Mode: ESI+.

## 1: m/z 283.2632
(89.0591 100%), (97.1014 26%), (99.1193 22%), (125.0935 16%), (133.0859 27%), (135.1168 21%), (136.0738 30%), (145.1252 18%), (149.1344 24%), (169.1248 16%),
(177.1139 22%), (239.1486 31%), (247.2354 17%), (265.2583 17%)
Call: Ion formula C18H35O2+; adduct and structure open. Much of the strong signal is not assigned to this ion. RT 57 s.

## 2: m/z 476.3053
(89.0583 98%) = C4H9O2+, (133.0860 100%) = C6H13O3+, (144.9588 14%), (162.9530 12%), (177.1120 35%) = C8H17O4+, (206.0406 12%), (265.1658 27%), (338.2148 13%), (378.8903 12%), (419.4885 15%),
(459.2802 98%) = C20H43O11+, (461.2821 13%), (473.2054 14%), (476.3054 21%) = C20H46NO11+ (precursor)
Call: [M+NH4]+ of C20H42O11, probably decaethylene glycol, OCCOCCOCCOCCOCCOCCOCCOCCOCCOCCO. RT 46 s.
Ranked candidates for C20H42O11 [M+NH4]+: decaethylene glycol, OCCOCCOCCOCCOCCOCCOCCOCCOCCOCCO: 83%; something else: 17%

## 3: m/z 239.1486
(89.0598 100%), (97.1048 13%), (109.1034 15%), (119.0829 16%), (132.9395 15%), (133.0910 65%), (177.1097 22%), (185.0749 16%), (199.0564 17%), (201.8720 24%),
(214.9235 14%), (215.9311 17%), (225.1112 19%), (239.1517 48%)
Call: Tentatively pentaethylene glycol, OCCOCCOCCOCCOCCO (C10H22O6, [M+H]+). Much of the strong signal is not assigned to this ion. RT 47 s.

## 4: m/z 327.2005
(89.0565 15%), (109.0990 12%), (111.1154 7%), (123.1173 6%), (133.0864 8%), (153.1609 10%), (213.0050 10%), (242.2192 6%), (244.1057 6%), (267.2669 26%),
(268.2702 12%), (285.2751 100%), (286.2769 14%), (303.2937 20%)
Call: Ion formula probably C14H31O8+. Much of the strong signal is not assigned to this ion. RT 77 s.

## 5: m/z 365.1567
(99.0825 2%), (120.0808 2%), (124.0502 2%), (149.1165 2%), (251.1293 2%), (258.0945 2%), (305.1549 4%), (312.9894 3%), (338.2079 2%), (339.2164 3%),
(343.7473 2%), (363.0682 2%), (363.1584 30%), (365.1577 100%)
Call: Small ions: 149.1165 C7H17O3+, 120.0808 C8H10N+. RT 41 s.

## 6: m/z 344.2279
(89.0579 51%), (90.0598 6%), (108.0425 5%), (133.0847 78%) = C6H13O3+, (177.1123 27%), (178.1112 9%), (221.1415 8%), (239.1483 11%) = C10H23O6+, (283.1698 15%), (288.0458 5%),
(298.1906 5%), (325.1151 5%), (327.2015 100%) = C14H31O8+, (328.2079 21%)
Call: [M+NH4]+ of C14H30O8, probably heptaethylene glycol, OCCOCCOCCOCCOCCOCCOCCO. This scan alone may not settle the call. RT 46 s.
Ranked candidates for C14H30O8 [M+NH4]+: heptaethylene glycol, OCCOCCOCCOCCOCCOCCOCCO: 89%; something else: 11%

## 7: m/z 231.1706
(86.0954 100%) = C5H12N+, (87.0952 7%), (113.9616 6%), (117.0728 7%), (118.0767 7%), (131.0026 7%), (134.0135 6%), (175.1193 6%), (184.1084 9%), (202.1061 12%),
(202.9628 8%), (212.0740 8%), (215.0878 7%), (231.1674 29%) = C11H23N2O3+ (precursor)
Call: C11H23N2O3+; most likely C11H22N2O3 as [M+H]+. No structure assigned. RT 75 s.

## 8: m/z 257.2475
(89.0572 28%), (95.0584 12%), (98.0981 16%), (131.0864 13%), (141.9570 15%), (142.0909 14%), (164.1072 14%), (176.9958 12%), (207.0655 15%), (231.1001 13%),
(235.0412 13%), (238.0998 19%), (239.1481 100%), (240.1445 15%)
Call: Ion formula probably C16H33O2+. Much of the strong signal is not assigned to this ion. RT 57 s.

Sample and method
Source: Homo sapiens
Mass spectrometer: maXis
This injection: treatment: diet with more than 30 types of plants; method: maXis QTOF LC-MS
Project: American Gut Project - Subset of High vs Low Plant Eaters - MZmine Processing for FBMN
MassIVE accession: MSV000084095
